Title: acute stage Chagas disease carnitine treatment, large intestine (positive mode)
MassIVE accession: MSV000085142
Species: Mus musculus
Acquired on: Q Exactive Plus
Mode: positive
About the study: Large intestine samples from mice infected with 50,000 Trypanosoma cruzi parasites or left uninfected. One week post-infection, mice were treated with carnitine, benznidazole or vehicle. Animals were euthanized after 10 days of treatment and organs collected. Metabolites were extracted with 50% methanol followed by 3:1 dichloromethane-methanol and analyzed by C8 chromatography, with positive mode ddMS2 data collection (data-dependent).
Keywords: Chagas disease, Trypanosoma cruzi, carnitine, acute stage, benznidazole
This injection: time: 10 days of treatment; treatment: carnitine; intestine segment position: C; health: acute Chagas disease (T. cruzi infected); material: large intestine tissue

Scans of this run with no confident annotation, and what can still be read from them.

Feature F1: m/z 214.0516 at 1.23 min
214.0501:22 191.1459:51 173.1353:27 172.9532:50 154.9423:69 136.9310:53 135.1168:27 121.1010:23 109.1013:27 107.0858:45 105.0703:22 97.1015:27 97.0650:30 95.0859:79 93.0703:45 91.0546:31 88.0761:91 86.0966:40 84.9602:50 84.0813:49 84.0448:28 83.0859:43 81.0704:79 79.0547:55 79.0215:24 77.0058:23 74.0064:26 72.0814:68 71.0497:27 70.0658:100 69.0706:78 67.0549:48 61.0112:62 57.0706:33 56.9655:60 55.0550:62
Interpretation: [M+Na]+ of C7H13NO3S, probably N-acetyl-dl-methionine, CSCCC(NC(C)=O)C(=O)O. Another ion of the same compound would help confirm this.
Peak assignments: m/z 214.0501 C7H13NNaO3S+ precursor | m/z 97.1015 C7H13+ | m/z 97.0650 C6H9O+ | m/z 95.0859 C7H11+ | m/z 93.0703 C7H9+ | m/z 91.0546 C7H7+ | m/z 88.0761 C4H10NO+ | m/z 86.0966 C5H12N+ | m/z 84.0813 C5H10N+ | m/z 84.0448 C4H6NO+ | m/z 83.0859 C6H11+ | m/z 81.0704 C6H9+ | m/z 79.0547 C6H7+ | m/z 79.0215 C2H7OS+ | m/z 77.0058 C2H5OS+ | m/z 74.0064 C2H4NS+ | m/z 72.0814 C4H10N+ | m/z 71.0497 C4H7O+ | m/z 70.0658 C4H8N+ | m/z 69.0706 C5H9+ | m/z 67.0549 C5H7+ | m/z 61.0112 C2H5S+ | m/z 57.0706 C4H9+ | m/z 55.0550 C4H7+

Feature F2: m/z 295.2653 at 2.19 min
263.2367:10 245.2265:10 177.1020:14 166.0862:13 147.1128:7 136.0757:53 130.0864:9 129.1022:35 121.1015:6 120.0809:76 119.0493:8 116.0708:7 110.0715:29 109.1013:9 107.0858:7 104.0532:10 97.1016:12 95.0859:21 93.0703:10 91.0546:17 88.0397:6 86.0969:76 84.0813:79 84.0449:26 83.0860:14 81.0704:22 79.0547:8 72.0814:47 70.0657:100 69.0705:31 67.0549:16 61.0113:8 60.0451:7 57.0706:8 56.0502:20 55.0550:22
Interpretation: Small ions: 121.1015 C9H13+, 109.1013 C8H13+, 107.0858 C8H11+, 97.1016 C7H13+, 95.0859 C7H11+, 93.0703 C7H9+, 91.0546 C7H7+, 88.0397 C3H6NO2+, 86.0969 C5H12N+, 84.0813 C5H10N+, 84.0449 C4H6NO+, 83.0860 C6H11+, 81.0704 C6H9+, 79.0547 C6H7+, 72.0814 C4H10N+, 70.0657 C4H8N+, 69.0705 C5H9+, 67.0549 C5H7+, 60.0451 C2H6NO+, 57.0706 C4H9+, 56.0502 C3H6N+, 55.0550 C4H7+. Commonly read as 91.0546 (benzyl or tropylium), 86.0969 (leucine or isoleucine immonium), 84.0813 (lysine or pipecolate immonium), though other structures fit.

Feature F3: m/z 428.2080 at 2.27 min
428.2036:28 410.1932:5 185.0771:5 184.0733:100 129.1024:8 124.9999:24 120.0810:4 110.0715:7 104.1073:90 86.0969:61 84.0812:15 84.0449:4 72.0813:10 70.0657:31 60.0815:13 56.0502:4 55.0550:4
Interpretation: Small ions: 110.0715 C5H8N3+, 104.1073 C5H14NO+, 86.0969 C5H12N+, 84.0812 C5H10N+, 72.0813 C4H10N+, 70.0657 C4H8N+, 60.0815 C3H10N+. Commonly read as 104.1073 (choline), 70.0657 (proline immonium), though other structures fit.
